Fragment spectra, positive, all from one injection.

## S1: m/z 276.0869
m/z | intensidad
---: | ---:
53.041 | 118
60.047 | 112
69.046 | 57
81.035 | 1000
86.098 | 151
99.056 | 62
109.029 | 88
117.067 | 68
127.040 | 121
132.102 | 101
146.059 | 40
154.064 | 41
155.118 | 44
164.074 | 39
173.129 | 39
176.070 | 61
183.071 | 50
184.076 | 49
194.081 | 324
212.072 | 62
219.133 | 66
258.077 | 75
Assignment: C14H14NO5+; most likely C14H13NO5 as [M+H]+. No structure assigned. Some main peaks are unassigned, so the spectrum may be mixed. Elutes at 2.3 min.

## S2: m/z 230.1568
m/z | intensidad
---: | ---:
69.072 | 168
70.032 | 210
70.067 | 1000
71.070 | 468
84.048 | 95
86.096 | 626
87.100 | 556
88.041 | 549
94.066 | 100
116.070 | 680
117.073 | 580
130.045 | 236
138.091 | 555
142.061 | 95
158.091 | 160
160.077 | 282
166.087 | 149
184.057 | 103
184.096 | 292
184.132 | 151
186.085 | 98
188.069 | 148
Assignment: Ion formula probably C12H24NOS+. Some main peaks are unassigned, so the spectrum may be mixed. Elutes at 2.3 min.

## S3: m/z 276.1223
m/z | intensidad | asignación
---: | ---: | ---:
53.042 | 116 | 
60.046 | 104 | 
69.047 | 61 | 
81.035 | 1000 | C5H5O+ (loss of C10H13NO3)
86.097 | 177 | C5H12N+ (loss of C10H6O4)
99.056 | 91 | 
103.049 | 45 | 
109.029 | 193 | C6H5O2+ (loss of C9H13NO2)
117.065 | 70 | 
127.040 | 148 | C6H7O3+ (loss of C9H11NO)
132.102 | 81 | 
135.043 | 45 | C8H7O2+ (loss of C7H11NO2)
155.119 | 45 | 
164.071 | 37 | 
176.071 | 93 | C10H10NO2+ (loss of C5H8O2)
184.077 | 35 | 
194.080 | 202 | C10H12NO3+ (loss of C5H6O)
202.090 | 47 | 
213.057 | 37 | 
230.112 | 47 | 
258.115 | 46 | 
276.123 | 304 | C15H18NO4+ precursor
Assignment: C15H18NO4+; most likely C15H17NO4 as [M+H]+. No structure assigned. Elutes at 2.3 min.

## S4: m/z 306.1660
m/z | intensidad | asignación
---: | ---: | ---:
60.048 | 738 | 
74.060 | 164 | C3H8NO+
84.045 | 253 | C4H6NO+
86.098 | 777 | C5H12N+
98.061 | 156 | C5H8NO+
102.055 | 619 | C4H8NO2+
129.065 | 475 | C5H9N2O2+ (loss of C7H15NO4)
131.071 | 161 | C6H11O3+ (loss of C6H13N3O3)
132.101 | 708 | C6H14NO2+ (loss of C6H10N2O4)
147.074 | 1000 | 
151.123 | 230 | C9H15N2+ (loss of C3H9NO6)
157.059 | 170 | 
173.129 | 505 | C8H17N2O2+ (loss of C4H7NO4)
175.070 | 436 | 
183.114 | 195 | C9H15N2O2+ (loss of C3H9NO4)
202.110 | 211 | 
218.133 | 358 | 
219.136 | 745 | C9H19N2O4+ (loss of C3H5NO2)
242.135 | 172 | C7H20N3O6+ (loss of C5H4)
246.124 | 187 | 
247.133 | 943 | 
289.154 | 195 | 
Assignment: C12H24N3O6+; most likely C12H23N3O6 as [M+H]+. No structure assigned. Likely class: Polypeptides. Elutes at 2.3 min.
Possible structures for C12H23N3O6 [M+H]+ (probability): Ser-Ser-Leu, CC(C)CC(NC(=O)C(CO)NC(=O)C(N)CO)C(=O)O, p=0.49 | Ser-Ser-Ile, CCC(C)C(NC(=O)C(CO)NC(=O)C(N)CO)C(=O)O, p=0.10 | other, p=0.41

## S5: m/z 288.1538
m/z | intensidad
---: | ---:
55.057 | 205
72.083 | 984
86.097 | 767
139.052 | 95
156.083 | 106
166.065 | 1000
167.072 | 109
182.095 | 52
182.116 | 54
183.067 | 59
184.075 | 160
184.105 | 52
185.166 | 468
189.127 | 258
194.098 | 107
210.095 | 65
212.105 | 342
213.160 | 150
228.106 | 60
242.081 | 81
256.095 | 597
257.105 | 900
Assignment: Ion formula probably C12H22N3O5+. This ion alone may not settle the call. Some main peaks are unassigned, so the spectrum may be mixed. Elutes at 2.4 min.

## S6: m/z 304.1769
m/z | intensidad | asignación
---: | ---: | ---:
70.066 | 61 | C4H8N+
91.055 | 223 | C7H7+
98.060 | 216 | C5H8NO+
103.054 | 54 | C8H7+
120.081 | 204 | C8H10N+ (loss of C7H12N4O2)
130.065 | 127 | C9H8N+ (loss of C6H14N4O2)
144.081 | 45 | C10H10N+ (loss of C5H12N4O2)
147.090 | 25 | 
154.071 | 26 | 
158.060 | 32 | 
170.096 | 84 | C12H12N+ (loss of C3H10N4O2)
172.075 | 52 | C11H10NO+ (loss of C4H12N4O)
172.111 | 144 | C12H14N+ (loss of C3H8N4O2)
175.086 | 108 | C10H11N2O+ (loss of C5H11N3O)
200.106 | 328 | C13H14NO+ (loss of C2H8N4O)
203.082 | 27 | 
216.149 | 36 | 
217.133 | 658 | C13H17N2O+ (loss of C2H5N3O)
244.145 | 77 | C14H18N3O+ (loss of CH4N2O)
245.128 | 1000 | C14H17N2O2+ (loss of CH5N3)
287.151 | 181 | C15H19N4O2+ (loss of NH3)
304.176 | 540 | C15H22N5O2+ precursor
Assignment: Likely N=C(N)NCCCC1NC(=O)C(Cc2ccccc2)NC1=O or a close isomer (C15H21N5O2, [M+H]+). Likely class: Carboxylic acids and derivatives. Elutes at 2.4 min.
Possible structures for C15H21N5O2 [M+H]+ (probability): N=C(N)NCCCC1NC(=O)C(Cc2ccccc2)NC1=O, p=0.77 | other, p=0.23

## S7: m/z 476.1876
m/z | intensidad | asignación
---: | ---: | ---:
86.099 | 247 | 
96.045 | 131 | C5H6NO+
116.071 | 362 | C5H10NO2+
126.055 | 150 | C6H8NO2+
130.047 | 254 | 
138.055 | 1000 | C7H8NO2+
144.064 | 235 | 
148.058 | 298 | 
168.064 | 437 | 
186.074 | 258 | 
229.155 | 529 | C11H21N2O3+
230.096 | 181 | C17H12N+
235.131 | 194 | 
248.114 | 221 | C10H18NO6+
253.085 | 167 | C16H13O3+
258.094 | 158 | C6H16N3O8+
291.125 | 168 | C16H19O5+ (loss of C3H11N3O6)
301.120 | 170 | C16H17N2O4+ (loss of C3H13NO7)
301.138 | 485 | C13H21N2O6+ (loss of C6H9NO5)
329.137 | 508 | 
458.227 | 240 | 
476.186 | 946 | C19H30N3O11+ precursor
Assignment: Tentatively (anNAM)-Ae, CC(=O)NC1C2OCC(O2)C(O)C1OC(C)C(=O)NC(C)C(=O)NC(CCC(=O)O)C(=O)O or a related isomer (C19H29N3O11, [M+H]+). Likely class: Carboxylic acids and derivatives. Elutes at 2.4 min.
Possible structures (probability): (anNAM)-Ae, CC(=O)NC1C2OCC(O2)C(O)C1OC(C)C(=O)NC(C)C(=O)NC(CCC(=O)O)C(=O)O as [M+H]+, p=0.54 | CC(=O)NC1C(O)OC(CO)C(O)C1OC(C)C(=O)NC(C)C(=O)NC(CCC(=O)O)C(=O)O as [M+H-H2O]+, p=0.16 | other, p=0.30

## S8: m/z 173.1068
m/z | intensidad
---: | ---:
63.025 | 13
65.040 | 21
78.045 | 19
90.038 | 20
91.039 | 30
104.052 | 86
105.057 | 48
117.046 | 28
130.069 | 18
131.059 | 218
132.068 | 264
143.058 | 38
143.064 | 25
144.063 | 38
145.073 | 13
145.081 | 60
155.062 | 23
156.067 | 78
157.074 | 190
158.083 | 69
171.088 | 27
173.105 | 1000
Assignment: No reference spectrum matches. No confident formula. Losses from the precursor: C3H6 to 131.059. Low-mass fragments fit 65.040 C5H5+. Elutes at 2.4 min.

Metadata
Source given for the study: vinegar
Mass spectrometer: Agilent 5977B,  TripleTOF5600
Run details: material: commercial vinegar
Dataset: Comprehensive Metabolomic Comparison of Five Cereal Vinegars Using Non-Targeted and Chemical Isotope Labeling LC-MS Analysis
